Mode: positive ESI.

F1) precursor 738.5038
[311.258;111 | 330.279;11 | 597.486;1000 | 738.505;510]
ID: The ion is C41H73NO8P+. RT 354 s.

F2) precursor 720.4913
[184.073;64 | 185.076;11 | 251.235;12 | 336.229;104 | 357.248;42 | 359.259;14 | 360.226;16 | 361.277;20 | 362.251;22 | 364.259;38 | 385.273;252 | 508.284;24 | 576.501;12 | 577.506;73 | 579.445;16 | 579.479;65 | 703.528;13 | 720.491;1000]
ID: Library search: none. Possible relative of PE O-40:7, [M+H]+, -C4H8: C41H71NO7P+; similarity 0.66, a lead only. No confident formula. Losses from the precursor: C2H8NO4P to 579.479. RT 359 s.

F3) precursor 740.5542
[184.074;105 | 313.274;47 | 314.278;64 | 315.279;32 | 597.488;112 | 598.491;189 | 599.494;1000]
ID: Likely the lipid PC O-34:4 (C42H78NO7P, [M+H]+). This scan alone may not settle the call. RT 359 s.
Annotated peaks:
184.074 = C5H15NO4P+
313.274 = C19H37O3+

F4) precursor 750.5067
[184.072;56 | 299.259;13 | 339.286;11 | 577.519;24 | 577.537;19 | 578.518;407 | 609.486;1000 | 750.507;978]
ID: Tentative composition C42H73NO8P+. This scan alone may not settle the call. RT 359 s.

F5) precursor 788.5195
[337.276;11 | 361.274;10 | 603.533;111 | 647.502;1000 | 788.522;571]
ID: The ion is C45H75NO8P+. RT 360 s.

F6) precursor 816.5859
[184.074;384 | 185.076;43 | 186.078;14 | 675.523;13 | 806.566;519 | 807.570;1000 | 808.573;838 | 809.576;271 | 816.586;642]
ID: Tentative composition C48H83NO7P+. Much of the strong signal is not assigned to this ion. RT 365 s.

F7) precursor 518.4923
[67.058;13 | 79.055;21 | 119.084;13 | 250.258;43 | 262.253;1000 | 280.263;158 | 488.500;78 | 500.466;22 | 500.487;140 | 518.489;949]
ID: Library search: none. Formula candidates: C34H64NO2+ (score 0.89, explains 79%). If C34H64NO2+: fragments: 500.487 C34H62NO+, 280.263 C18H34NO+, 262.253 C18H32N+. Losses from the precursor: H2O to 500.487. RT 386 s.

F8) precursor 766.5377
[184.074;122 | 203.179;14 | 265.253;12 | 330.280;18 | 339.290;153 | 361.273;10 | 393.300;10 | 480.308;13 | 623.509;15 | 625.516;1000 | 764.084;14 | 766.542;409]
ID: The ion is C43H77NO8P+. RT 392 s.

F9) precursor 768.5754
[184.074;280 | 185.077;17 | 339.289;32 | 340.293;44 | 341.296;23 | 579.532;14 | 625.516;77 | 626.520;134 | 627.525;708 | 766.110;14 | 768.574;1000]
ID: Tentative composition C40H83NO10P+. This scan alone may not settle the call. RT 393 s.
Annotated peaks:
184.074 = C5H15NO4P+
339.289 = C21H39O3+
625.516 = C34H74O7P+
627.525 = C37H71O7+
768.574 = precursor

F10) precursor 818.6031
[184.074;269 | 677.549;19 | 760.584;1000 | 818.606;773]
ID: A weak lead: PC O-40:7, C48H84NO7P, [M+H]+. RT 398 s.
Annotated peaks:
184.074 = C5H15NO4P+
760.584 = C46H81O6P+•
818.606 = precursor

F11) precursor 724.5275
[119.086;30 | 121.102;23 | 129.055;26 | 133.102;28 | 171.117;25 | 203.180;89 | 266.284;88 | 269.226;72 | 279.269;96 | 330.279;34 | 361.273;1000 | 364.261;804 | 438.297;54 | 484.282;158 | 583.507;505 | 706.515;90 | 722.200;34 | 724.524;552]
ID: A weak lead: PE O-36:5, C41H74NO7P, [M+H]+. RT 402 s.
Annotated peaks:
203.180 = C15H23+
266.284 = C18H36N+
269.226 = C20H29+
279.269 = C19H35O+
361.273 = C23H37O3+
364.261 = C18H39NO4P+
438.297 = C21H45NO6P+
484.282 = C25H43NO6P+
583.507 = C39H67O3+
706.515 = C41H73NO6P+
724.524 = precursor

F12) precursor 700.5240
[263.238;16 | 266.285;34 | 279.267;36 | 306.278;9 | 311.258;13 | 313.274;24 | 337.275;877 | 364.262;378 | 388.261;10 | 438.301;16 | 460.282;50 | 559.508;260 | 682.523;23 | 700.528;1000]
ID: A weak lead: PE O-34:3, C39H74NO7P, [M+H]+. RT 404 s.
Annotated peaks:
279.267 = C19H35O+
337.275 = C21H37O3+
460.282 = C23H43NO6P+
559.508 = C37H67O3+
700.528 = precursor

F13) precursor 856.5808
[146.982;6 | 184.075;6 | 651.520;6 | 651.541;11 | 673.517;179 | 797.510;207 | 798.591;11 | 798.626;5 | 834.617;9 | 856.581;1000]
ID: Likely formula C48H84NO8P ([M+Na]+, ion C48H84NNaO8P+). Class: Glycerophospholipids. RT 406 s.
Annotated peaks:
797.510 = C45H75NaO8P+
856.581 = precursor

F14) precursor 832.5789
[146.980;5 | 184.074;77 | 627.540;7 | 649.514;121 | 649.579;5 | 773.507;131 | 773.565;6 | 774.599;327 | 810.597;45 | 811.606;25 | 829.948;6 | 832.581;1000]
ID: The ion is C46H84NNaO8P+. This ion alone may not settle the call. RT 414 s.

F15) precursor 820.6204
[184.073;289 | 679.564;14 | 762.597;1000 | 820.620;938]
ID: Likely the lipid PC O-40:6 (C48H86NO7P, [M+H]+). RT 429 s.
Annotated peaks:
184.073 = C5H15NO4P+
762.597 = C46H83O6P+•
820.620 = precursor

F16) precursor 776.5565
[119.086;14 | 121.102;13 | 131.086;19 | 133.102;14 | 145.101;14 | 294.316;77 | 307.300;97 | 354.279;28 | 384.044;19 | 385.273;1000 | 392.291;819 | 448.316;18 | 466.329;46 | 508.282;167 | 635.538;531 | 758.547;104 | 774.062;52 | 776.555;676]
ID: A weak lead: PE O-40:7, C45H78NO7P, [M+H]+. RT 430 s.
Annotated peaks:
294.316 = C20H40N+
307.300 = C21H39O+
392.291 = C20H43NO4P+
466.329 = C23H49NO6P+
508.282 = C27H43NO6P+
758.547 = C45H77NO6P+
776.555 = precursor

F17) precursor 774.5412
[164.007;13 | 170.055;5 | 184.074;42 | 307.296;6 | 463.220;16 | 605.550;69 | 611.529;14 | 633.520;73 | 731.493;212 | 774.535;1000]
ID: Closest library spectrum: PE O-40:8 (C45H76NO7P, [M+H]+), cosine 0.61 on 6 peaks; too weak to name it. No confident formula. RT 440 s.

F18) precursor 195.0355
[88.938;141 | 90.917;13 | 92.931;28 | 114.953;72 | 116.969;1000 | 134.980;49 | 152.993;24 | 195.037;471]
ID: Reads as inorganic or metal-containing ion. RT 445 s.

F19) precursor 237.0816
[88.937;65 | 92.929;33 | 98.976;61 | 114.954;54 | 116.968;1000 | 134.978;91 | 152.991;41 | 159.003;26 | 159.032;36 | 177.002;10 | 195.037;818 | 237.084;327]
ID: Probably not a sample metabolite as such: calcium adduct ion, CaC8H21O3S+. RT 450 s.

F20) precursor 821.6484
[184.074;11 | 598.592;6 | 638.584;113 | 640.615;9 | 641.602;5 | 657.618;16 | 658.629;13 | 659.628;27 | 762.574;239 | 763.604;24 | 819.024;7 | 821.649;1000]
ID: Likely the lipid SM 41:2;O2 (C46H91N2O6P, [M+Na]+). RT 457 s.
Annotated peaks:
762.574 = C43H82NNaO6P+
763.604 = C44H85NaO6P+
821.649 = precursor

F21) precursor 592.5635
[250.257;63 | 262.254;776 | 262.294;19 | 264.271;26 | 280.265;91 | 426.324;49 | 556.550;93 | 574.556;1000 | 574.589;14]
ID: A weak lead: Cer 38:2;O2, C38H73NO3, [M+H]+. RT 458 s.
Annotated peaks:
262.254 = C18H32N+
280.265 = C18H34NO+
556.550 = C38H70NO+
574.556 = C38H72NO2+

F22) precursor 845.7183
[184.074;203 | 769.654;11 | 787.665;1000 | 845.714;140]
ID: Likely the lipid HexCer 42:1;O3 (C48H93NO9, [M+NH4]+). This scan alone may not settle the call. RT 459 s.
Annotated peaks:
184.074 = C9H12O4+•
787.665 = C46H91O9+
845.714 = precursor

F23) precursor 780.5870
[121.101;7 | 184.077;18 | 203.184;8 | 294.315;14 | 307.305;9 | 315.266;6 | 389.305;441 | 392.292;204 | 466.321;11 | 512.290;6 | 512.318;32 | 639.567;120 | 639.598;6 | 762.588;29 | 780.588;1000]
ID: A weak lead: PE O-40:5, C45H82NO7P, [M+H]+. RT 461 s.
Annotated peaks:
389.305 = C25H41O3+
392.292 = C20H43NO4P+
512.318 = C27H47NO6P+
780.588 = precursor

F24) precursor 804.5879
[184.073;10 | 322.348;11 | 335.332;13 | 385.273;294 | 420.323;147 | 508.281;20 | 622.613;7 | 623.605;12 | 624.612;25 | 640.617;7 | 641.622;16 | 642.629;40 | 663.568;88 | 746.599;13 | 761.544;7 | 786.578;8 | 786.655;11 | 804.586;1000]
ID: Likely the lipid PE O-42:7 (C47H82NO7P, [M+H]+). RT 466 s.
Annotated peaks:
335.332 = C23H43O+
420.323 = C22H47NO4P+
508.281 = C27H43NO6P+
624.612 = C43H78NO+
804.586 = precursor

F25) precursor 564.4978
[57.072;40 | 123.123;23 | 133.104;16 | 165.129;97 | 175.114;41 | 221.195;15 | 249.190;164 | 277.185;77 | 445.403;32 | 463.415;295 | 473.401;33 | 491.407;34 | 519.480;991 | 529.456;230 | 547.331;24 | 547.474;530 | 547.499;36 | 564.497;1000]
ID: Tentative composition C35H66NO4+. RT 471 s.
Annotated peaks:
165.129 = C11H17O+
463.415 = C30H55O3+
519.480 = C34H63O3+
547.474 = C35H63O4+
564.497 = precursor

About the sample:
Source: Mus musculus
Health: diabetic
Method: positive ion mode
Material: Kidney
Genotype: db/db diabetic
Data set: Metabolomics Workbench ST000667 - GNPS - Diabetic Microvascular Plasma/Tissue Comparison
